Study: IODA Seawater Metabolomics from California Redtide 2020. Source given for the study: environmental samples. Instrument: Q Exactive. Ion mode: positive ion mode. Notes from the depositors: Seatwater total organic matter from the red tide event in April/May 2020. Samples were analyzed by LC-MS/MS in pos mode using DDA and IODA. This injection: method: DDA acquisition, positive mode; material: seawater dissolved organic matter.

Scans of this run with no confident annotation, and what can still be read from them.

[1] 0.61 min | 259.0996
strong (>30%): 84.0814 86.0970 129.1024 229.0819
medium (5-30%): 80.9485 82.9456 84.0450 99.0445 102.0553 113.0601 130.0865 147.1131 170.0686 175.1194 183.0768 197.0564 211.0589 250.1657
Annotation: Low-mass fragments fit 113.0601 C6H9O2+, 99.0445 C5H7O2+.

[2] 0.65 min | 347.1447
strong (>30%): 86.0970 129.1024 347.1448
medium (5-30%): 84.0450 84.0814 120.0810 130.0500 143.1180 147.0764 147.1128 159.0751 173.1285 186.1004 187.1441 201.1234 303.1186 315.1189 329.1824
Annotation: Ion C14H23N2O8+, likely [M+H]+ of C14H22N2O8; structure open.
Ranked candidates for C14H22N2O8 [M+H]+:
- Porphyra-334, COC1=C(NC(C(=O)O)C(C)O)CC(O)(CO)CC1=NCC(=O)O 14%
- none of these 86%
Peak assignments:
- 347.1448 C14H23N2O8+ precursor
- 315.1189 C13H19N2O7+
- 303.1186 C12H19N2O7+
- 201.1234 C9H17N2O3+
- 187.1441 C9H19N2O2+
- 173.1285 C8H17N2O2+
- 147.1128 C6H15N2O2+
- 147.0764 C5H11N2O3+
- 143.1180 C7H15N2O+
- 130.0500 C5H8NO3+
- 129.1024 C6H13N2O+
- 120.0810 C8H10N+
- 86.0970 C5H12N+
- 84.0814 C5H10N+
- 84.0450 C4H6NO+

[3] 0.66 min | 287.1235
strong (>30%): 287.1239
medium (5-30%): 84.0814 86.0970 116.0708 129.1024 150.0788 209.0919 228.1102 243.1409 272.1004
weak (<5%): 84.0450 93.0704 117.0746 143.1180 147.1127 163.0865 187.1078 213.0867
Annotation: Ion formula probably C12H19N2O6+.
Peak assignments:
- 287.1239 C12H19N2O6+ precursor
- 272.1004 C11H16N2O6+•
- 228.1102 C10H16N2O4+•
- 213.0867 C9H13N2O4+
- 209.0919 C10H13N2O3+
- 187.1078 C8H15N2O3+
- 163.0865 C9H11N2O+
- 150.0788 C8H10N2O+•
- 147.1127 C6H15N2O2+
- 143.1180 C7H15N2O+
- 129.1024 C6H13N2O+
- 116.0708 C5H10NO2+
- 93.0704 C7H9+
- 86.0970 C5H12N+
- 84.0814 C5H10N+
- 84.0450 C4H6NO+

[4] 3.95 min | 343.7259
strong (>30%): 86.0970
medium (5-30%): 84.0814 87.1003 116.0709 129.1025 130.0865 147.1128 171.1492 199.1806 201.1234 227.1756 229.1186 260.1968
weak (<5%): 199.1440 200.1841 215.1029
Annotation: Low-mass fragments fit 130.0865 C6H12NO2+, 129.1025 C6H13N2O+, 116.0709 C5H10NO2+, 86.0970 C5H12N+, 84.0814 C5H10N+. Possible markers: 86.0970 (leucine or isoleucine immonium), 84.0814 (lysine or pipecolate immonium).

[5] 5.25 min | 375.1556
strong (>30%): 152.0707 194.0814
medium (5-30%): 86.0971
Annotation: Ion C19H23N2O6+, likely [M+H]+ of C19H22N2O6; structure open.
Ranked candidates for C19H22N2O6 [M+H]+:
- Cc1c(C=O)[nH]c(Cc2[nH]c(C=O)c(C)c2CCC(=O)O)c1CCC(=O)O 46%
- Cc1c(Cc2[nH]c(C=O)c(CCC(=O)O)c2C)[nH]c(C=O)c1CCC(=O)O (in silico) 3%
- none of these 51%
Peak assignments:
- 194.0814 C10H12NO3+
- 152.0707 C8H10NO2+
- 86.0971 C5H12N+

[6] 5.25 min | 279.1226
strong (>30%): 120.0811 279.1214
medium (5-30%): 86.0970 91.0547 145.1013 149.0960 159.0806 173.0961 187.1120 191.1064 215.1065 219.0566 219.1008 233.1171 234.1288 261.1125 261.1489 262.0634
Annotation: Precursor loses H2O to 261.1125, CH2O2 to 233.1171, CH2O2 + H2O to 215.1065. Low-mass fragments fit 149.0960 C10H13O+, 145.1013 C11H13+, 120.0811 C8H10N+, 91.0547 C7H7+, 86.0970 C5H12N+. Possible markers: 120.0811 (phenylalanine immonium), 86.0970 (leucine or isoleucine immonium).

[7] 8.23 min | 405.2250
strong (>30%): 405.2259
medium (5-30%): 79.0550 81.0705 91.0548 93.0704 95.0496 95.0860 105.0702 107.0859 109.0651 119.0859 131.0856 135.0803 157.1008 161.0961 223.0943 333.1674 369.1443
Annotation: Ion formula probably C21H34NaO6+. Another ion of the same compound would help confirm this.
Peak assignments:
- 405.2259 C21H34NaO6+ precursor
- 333.1674 C17H26NaO5+
- 223.0943 C10H16NaO4+
- 161.0961 C11H13O+
- 157.1008 C12H13+
- 135.0803 C9H11O+
- 131.0856 C10H11+
- 119.0859 C9H11+
- 109.0651 C7H9O+
- 107.0859 C8H11+
- 105.0702 C8H9+
- 95.0860 C7H11+
- 95.0496 C6H7O+
- 93.0704 C7H9+
- 91.0548 C7H7+
- 81.0705 C6H9+
- 79.0550 C6H7+

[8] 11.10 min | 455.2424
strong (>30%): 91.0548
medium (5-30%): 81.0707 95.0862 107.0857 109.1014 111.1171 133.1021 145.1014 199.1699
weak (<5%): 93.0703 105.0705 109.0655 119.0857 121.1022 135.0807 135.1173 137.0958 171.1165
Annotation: Ion C27H35O6+, likely [M+H]+ of C27H34O6; structure open.
Peak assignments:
- 199.1699 C12H23O2+
- 171.1165 C13H15+
- 145.1014 C11H13+
- 137.0958 C9H13O+
- 135.1173 C10H15+
- 135.0807 C9H11O+
- 133.1021 C10H13+
- 121.1022 C9H13+
- 119.0857 C9H11+
- 111.1171 C8H15+
- 109.1014 C8H13+
- 109.0655 C7H9O+
- 107.0857 C8H11+
- 105.0705 C8H9+
- 95.0862 C7H11+
- 93.0703 C7H9+
- 91.0548 C7H7+
- 81.0707 C6H9+

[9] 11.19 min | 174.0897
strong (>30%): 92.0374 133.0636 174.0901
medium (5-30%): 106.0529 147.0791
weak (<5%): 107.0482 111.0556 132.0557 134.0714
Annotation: Precursor loses HCN to 147.0791. Low-mass fragments fit 134.0714 C7H8N3+, 132.0557 C7H6N3+.
